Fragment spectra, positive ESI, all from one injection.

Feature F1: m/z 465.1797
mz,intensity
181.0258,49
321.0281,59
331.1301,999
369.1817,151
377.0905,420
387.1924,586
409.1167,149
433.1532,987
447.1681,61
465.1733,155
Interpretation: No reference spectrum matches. Tentative formulas, best first: C20H35O8P2+, score 0.24. Precursor loses CH4O to 433.1532, C4H8 to 409.1167. tR 4.6 min.

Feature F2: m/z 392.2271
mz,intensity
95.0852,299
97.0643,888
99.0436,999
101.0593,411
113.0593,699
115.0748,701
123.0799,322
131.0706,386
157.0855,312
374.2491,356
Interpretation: Best ion formula, uncertain: C18H34NO8+. (p = 0.64). tR 4.6 min.
Peak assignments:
95.0852 = C7H11+
97.0643 = C6H9O+
99.0436 = C5H7O2+
101.0593 = C5H9O2+
113.0593 = C6H9O2+
115.0748 = C6H11O2+
123.0799 = C8H11O+
131.0706 = C6H11O3+
157.0855 = C8H13O3+

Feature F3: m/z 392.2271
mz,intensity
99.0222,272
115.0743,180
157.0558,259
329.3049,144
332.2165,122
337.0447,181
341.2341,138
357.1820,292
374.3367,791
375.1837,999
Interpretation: Best ion formula, uncertain: C18H34NO8+. A better scan would help confirm this. tR 4.6 min.

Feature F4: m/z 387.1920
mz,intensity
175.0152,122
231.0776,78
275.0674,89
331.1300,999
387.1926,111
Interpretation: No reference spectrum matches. Tentative formulas, best first: C19H32O6P+, score 0.54; C24H28NaO3+, score 0.09. Top candidate: [M+H]+ of C19H31O6P. If C19H32O6P+: fragments: 331.1300 C15H24O6P+, 275.0674 C11H16O6P+, 231.0776 C10H16O4P+, 175.0152 C6H8O4P+. Precursor loses C4H8 to 331.1300. tR 4.6 min.

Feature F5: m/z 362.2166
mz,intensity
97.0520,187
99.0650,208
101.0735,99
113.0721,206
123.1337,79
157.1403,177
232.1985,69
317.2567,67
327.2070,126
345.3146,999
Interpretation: Ion formula C17H32NO7+; adduct and structure open. A better scan would help confirm this. tR 4.6 min.

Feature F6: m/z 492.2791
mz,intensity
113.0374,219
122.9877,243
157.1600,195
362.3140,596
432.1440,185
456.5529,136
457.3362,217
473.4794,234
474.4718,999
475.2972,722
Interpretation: Ion formula C23H42NO10+; adduct and structure open. A better scan would help confirm this. tR 4.7 min.

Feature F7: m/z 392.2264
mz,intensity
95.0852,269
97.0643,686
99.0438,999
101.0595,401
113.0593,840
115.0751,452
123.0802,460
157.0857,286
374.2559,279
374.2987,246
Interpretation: Best ion formula, uncertain: C18H34NO8+. (p = 0.64). tR 4.7 min.
Peak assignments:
95.0852 = C7H11+
97.0643 = C6H9O+
99.0438 = C5H7O2+
101.0595 = C5H9O2+
113.0593 = C6H9O2+
115.0751 = C6H11O2+
123.0802 = C8H11O+
157.0857 = C8H13O3+

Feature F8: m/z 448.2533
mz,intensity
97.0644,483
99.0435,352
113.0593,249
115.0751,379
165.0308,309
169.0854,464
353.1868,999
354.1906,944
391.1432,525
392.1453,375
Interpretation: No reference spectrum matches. No confident formula. Small ions: 115.0751 C6H11O2+, 113.0593 C6H9O2+, 97.0644 C6H9O+. tR 4.8 min.

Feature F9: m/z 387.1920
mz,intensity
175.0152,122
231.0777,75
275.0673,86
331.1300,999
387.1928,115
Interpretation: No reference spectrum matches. Tentative formulas, best first: C19H32O6P+, score 0.54; C24H28NaO3+, score 0.08. Top candidate: [M+H]+ of C19H31O6P. If C19H32O6P+: peaks explained: 331.1300 C15H24O6P+, 275.0673 C11H16O6P+, 231.0777 C10H16O4P+, 175.0152 C6H8O4P+. Precursor loses C4H8 to 331.1300. tR 4.8 min.

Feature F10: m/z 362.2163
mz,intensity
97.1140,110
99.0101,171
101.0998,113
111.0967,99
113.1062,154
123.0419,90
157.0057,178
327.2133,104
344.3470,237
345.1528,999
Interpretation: Ion formula C17H32NO7+; adduct and structure open. A better scan would help confirm this. Much of the strong signal is not assigned to this ion. tR 4.8 min.

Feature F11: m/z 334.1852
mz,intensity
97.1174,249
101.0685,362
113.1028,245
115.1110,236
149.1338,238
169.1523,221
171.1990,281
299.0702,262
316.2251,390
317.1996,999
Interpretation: Ion formula C15H28NO7+; adduct and structure open. A better scan would help confirm this. tR 4.8 min.

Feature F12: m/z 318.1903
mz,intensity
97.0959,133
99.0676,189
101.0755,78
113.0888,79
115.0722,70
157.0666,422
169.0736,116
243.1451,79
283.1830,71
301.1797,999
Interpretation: Ion formula C15H28NO6+; adduct and structure open. A better scan would help confirm this. Much of the strong signal is not assigned to this ion. tR 4.9 min.

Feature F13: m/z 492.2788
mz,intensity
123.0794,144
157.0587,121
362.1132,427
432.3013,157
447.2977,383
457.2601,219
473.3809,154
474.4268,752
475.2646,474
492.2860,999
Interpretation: Ion formula C23H42NO10+; adduct and structure open. A better scan would help confirm this. tR 4.9 min.

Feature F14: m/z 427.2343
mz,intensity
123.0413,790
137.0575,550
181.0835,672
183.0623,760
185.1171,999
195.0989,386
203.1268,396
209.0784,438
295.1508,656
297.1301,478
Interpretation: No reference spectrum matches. No confident formula. tR 4.9 min.

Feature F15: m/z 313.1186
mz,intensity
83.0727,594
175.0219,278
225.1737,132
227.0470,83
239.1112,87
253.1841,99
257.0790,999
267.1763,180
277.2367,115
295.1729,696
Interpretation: Best ion formula, uncertain: C17H17N2O4+. May be an in-source fragment. (p = 0.55). tR 5.0 min.
Peak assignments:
257.0790 = C15H13O4+ loss of C2H4N2

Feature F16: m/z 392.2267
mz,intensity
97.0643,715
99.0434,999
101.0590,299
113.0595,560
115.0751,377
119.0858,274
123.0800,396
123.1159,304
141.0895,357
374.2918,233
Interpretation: Best ion formula, uncertain: C18H34NO8+. (p = 0.76). tR 5.0 min.
Peak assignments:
97.0643 = C6H9O+
99.0434 = C5H7O2+
101.0590 = C5H9O2+
113.0595 = C6H9O2+
115.0751 = C6H11O2+
119.0858 = C9H11+
123.0800 = C8H11O+
123.1159 = C9H15+

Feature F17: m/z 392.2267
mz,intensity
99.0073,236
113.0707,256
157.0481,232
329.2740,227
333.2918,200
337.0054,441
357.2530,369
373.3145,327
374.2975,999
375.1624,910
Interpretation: Best ion formula, uncertain: C18H34NO8+. A better scan would help confirm this. tR 5.0 min.

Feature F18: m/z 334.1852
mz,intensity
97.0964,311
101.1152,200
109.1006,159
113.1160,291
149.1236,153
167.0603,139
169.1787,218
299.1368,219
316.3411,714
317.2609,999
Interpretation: Ion formula C15H28NO7+; adduct and structure open. A better scan would help confirm this. Much of the strong signal is not assigned to this ion. tR 5.0 min.

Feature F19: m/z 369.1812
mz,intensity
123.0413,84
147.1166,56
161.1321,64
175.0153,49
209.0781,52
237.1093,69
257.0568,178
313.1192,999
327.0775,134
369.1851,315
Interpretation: Best ion formula, uncertain: C21H25N2O4+. A better scan would help confirm this. tR 5.0 min.

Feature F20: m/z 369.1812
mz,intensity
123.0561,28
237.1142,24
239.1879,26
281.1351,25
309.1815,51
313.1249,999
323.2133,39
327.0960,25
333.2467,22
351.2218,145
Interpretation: Best ion formula, uncertain: C21H25N2O4+. A better scan would help confirm this. Much of the strong signal is not assigned to this ion. tR 5.0 min.

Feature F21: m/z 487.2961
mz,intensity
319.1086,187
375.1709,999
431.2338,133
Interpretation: Tentatively CC(C)(C)c1cc2c(c(C(C)(C)C)c1)OP(=O)(O)Oc1c(cc(C(C)(C)C)cc1C(C)(C)C)C2 (C29H43O4P, [M+H]+). (p = 0.54). tR 5.2 min.
Peak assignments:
319.1086 = C17H20O4P+ loss of C12H24
375.1709 = C21H28O4P+ loss of C8H16
431.2338 = C25H36O4P+ loss of C4H8
Structure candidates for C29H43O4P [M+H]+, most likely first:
54% CC(C)(C)c1cc2c(c(C(C)(C)C)c1)OP(=O)(O)Oc1c(cc(C(C)(C)C)cc1C(C)(C)C)C2
4% CC(C)(C)c1ccc2c(C(C)(C)C)c1Cc1c(C(C)(C)C)ccc(c1C(C)(C)C)OP(=O)(O)O2
4% COP1(=O)Oc2c(cc(C(C)(C)C)cc2C(C)(C)C)-c2cc(C(C)(C)C)cc(C(C)(C)C)c2O1
4% CC(C)(C)c1cc2c(c(C(C)(C)C)c1)Cc1c(cc(C(C)(C)C)cc1C(C)(C)C)OP(=O)(O)O2
34% not listed

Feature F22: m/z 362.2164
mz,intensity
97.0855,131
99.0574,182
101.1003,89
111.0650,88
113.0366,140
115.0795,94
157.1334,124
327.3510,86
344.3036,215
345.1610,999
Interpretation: Ion formula C17H32NO7+; adduct and structure open. A better scan would help confirm this. Much of the strong signal is not assigned to this ion. tR 5.2 min.

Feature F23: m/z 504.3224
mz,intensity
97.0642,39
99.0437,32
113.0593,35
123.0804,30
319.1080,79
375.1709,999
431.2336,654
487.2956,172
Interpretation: Best ion formula, uncertain: C29H47NO4P+. (p = 0.59). tR 5.2 min.
Peak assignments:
319.1080 = C17H20O4P+ loss of C12H27N
375.1709 = C21H28O4P+ loss of C8H19N
431.2336 = C25H36O4P+ loss of C4H11N
487.2956 = C29H44O4P+ loss of NH3
Structure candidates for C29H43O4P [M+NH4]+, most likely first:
47% CC(C)(C)c1cc2c(c(C(C)(C)C)c1)OP(=O)(O)Oc1c(cc(C(C)(C)C)cc1C(C)(C)C)C2
53% not listed

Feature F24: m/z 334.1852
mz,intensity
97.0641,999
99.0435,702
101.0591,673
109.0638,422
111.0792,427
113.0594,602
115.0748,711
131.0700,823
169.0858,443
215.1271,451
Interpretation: Ion C15H28NO7+, likely [M+NH4]+ of C15H24O7; structure open. A better scan would help confirm this. (p = 0.75). tR 5.2 min.
Peak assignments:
97.0641 = C6H9O+
99.0435 = C5H7O2+
101.0591 = C5H9O2+
109.0638 = C7H9O+
111.0792 = C7H11O+
113.0594 = C6H9O2+
115.0748 = C6H11O2+
131.0700 = C6H11O3+
169.0858 = C9H13O3+ loss of C6H15NO4
215.1271 = C11H19O4+ loss of C4H9NO3

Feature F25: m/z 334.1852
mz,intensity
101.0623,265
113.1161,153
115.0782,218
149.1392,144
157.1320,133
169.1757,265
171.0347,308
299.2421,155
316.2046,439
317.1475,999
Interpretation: Ion formula C15H28NO7+; adduct and structure open. A better scan would help confirm this. tR 5.3 min.

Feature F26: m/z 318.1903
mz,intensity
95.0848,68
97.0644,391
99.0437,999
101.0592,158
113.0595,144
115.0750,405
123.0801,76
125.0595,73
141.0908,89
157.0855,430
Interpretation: Ion C15H28NO6+, likely [M+NH4]+ of C15H24O6; structure open. (p = 0.87). tR 5.3 min.
Peak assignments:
95.0848 = C7H11+
97.0644 = C6H9O+
99.0437 = C5H7O2+
101.0592 = C5H9O2+
113.0595 = C6H9O2+
115.0750 = C6H11O2+
123.0801 = C8H11O+ loss of C7H17NO5
125.0595 = C7H9O2+ loss of C8H19NO4
141.0908 = C8H13O2+ loss of C7H15NO4
157.0855 = C8H13O3+ loss of C7H15NO3
Structure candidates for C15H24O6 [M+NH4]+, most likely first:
11% CC=COC1C(C2COC(C)(C)O2)OC2OC(C)(C)OC21
89% not listed

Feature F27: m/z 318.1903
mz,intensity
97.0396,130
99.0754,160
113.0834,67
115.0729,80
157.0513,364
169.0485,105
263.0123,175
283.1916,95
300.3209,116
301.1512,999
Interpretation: Ion formula C15H28NO6+; adduct and structure open. A better scan would help confirm this. tR 5.3 min.

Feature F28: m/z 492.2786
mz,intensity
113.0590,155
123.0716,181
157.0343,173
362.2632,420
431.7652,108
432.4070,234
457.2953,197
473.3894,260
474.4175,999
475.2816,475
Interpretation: Ion formula C23H42NO10+; adduct and structure open. A better scan would help confirm this. tR 5.4 min.

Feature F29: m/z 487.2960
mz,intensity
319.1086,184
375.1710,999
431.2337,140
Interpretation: Tentatively CC(C)(C)c1cc2c(c(C(C)(C)C)c1)OP(=O)(O)Oc1c(cc(C(C)(C)C)cc1C(C)(C)C)C2 (C29H43O4P, [M+H]+). (p = 0.54). tR 5.4 min.
Peak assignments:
319.1086 = C17H20O4P+ loss of C12H24
375.1710 = C21H28O4P+ loss of C8H16
431.2337 = C25H36O4P+ loss of C4H8
Structure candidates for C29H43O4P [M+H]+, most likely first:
54% CC(C)(C)c1cc2c(c(C(C)(C)C)c1)OP(=O)(O)Oc1c(cc(C(C)(C)C)cc1C(C)(C)C)C2
4% CC(C)(C)c1ccc2c(C(C)(C)C)c1Cc1c(C(C)(C)C)ccc(c1C(C)(C)C)OP(=O)(O)O2
4% COP1(=O)Oc2c(cc(C(C)(C)C)cc2C(C)(C)C)-c2cc(C(C)(C)C)cc(C(C)(C)C)c2O1
4% CC(C)(C)c1cc2c(c(C(C)(C)C)c1)Cc1c(cc(C(C)(C)C)cc1C(C)(C)C)OP(=O)(O)O2
34% not listed

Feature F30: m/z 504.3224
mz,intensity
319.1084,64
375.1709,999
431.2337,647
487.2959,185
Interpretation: Best ion formula, uncertain: C29H47NO4P+. (p = 0.59). tR 5.4 min.
Peak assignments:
319.1084 = C17H20O4P+ loss of C12H27N
375.1709 = C21H28O4P+ loss of C8H19N
431.2337 = C25H36O4P+ loss of C4H11N
487.2959 = C29H44O4P+ loss of NH3
Structure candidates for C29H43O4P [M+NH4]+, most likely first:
47% CC(C)(C)c1cc2c(c(C(C)(C)C)c1)OP(=O)(O)Oc1c(cc(C(C)(C)C)cc1C(C)(C)C)C2
53% not listed

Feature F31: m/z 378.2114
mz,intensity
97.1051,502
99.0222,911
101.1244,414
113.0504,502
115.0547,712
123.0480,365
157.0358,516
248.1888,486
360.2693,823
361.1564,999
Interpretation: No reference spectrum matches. No confident formula. tR 5.4 min.

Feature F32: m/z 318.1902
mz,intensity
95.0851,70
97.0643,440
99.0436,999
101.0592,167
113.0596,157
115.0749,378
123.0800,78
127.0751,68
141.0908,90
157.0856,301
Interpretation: Ion C15H28NO6+, likely [M+NH4]+ of C15H24O6; structure open. (p = 0.88). tR 5.5 min.
Peak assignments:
95.0851 = C7H11+
97.0643 = C6H9O+
99.0436 = C5H7O2+
101.0592 = C5H9O2+
113.0596 = C6H9O2+
115.0749 = C6H11O2+
123.0800 = C8H11O+ loss of C7H17NO5
127.0751 = C7H11O2+ loss of C8H17NO4
141.0908 = C8H13O2+ loss of C7H15NO4
157.0856 = C8H13O3+ loss of C7H15NO3
Structure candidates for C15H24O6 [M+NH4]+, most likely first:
11% CC=COC1C(C2COC(C)(C)O2)OC2OC(C)(C)OC21
89% not listed

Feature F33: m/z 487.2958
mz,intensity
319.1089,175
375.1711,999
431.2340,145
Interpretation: Tentatively CC(C)(C)c1cc2c(c(C(C)(C)C)c1)OP(=O)(O)Oc1c(cc(C(C)(C)C)cc1C(C)(C)C)C2 (C29H43O4P, [M+H]+). (p = 0.54). tR 5.5 min.
Peak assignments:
319.1089 = C17H20O4P+ loss of C12H24
375.1711 = C21H28O4P+ loss of C8H16
431.2340 = C25H36O4P+ loss of C4H8
Structure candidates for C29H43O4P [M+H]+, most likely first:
54% CC(C)(C)c1cc2c(c(C(C)(C)C)c1)OP(=O)(O)Oc1c(cc(C(C)(C)C)cc1C(C)(C)C)C2
4% CC(C)(C)c1ccc2c(C(C)(C)C)c1Cc1c(C(C)(C)C)ccc(c1C(C)(C)C)OP(=O)(O)O2
4% COP1(=O)Oc2c(cc(C(C)(C)C)cc2C(C)(C)C)-c2cc(C(C)(C)C)cc(C(C)(C)C)c2O1
4% CC(C)(C)c1cc2c(c(C(C)(C)C)c1)Cc1c(cc(C(C)(C)C)cc1C(C)(C)C)OP(=O)(O)O2
34% not listed

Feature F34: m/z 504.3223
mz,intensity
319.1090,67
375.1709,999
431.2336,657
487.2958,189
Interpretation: Best ion formula, uncertain: C29H47NO4P+. (p = 0.59). tR 5.6 min.
Peak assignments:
319.1090 = C17H20O4P+ loss of C12H27N
375.1709 = C21H28O4P+ loss of C8H19N
431.2336 = C25H36O4P+ loss of C4H11N
487.2958 = C29H44O4P+ loss of NH3
Structure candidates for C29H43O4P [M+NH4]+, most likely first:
47% CC(C)(C)c1cc2c(c(C(C)(C)C)c1)OP(=O)(O)Oc1c(cc(C(C)(C)C)cc1C(C)(C)C)C2
53% not listed

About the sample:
Mass spectrometer: LTQ Velos ETD
Study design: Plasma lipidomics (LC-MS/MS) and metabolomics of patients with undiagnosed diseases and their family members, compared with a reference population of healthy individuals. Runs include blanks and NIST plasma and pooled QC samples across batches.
Method: LC-MS/MS lipidomics, positive mode
Run type: pooled QC
Data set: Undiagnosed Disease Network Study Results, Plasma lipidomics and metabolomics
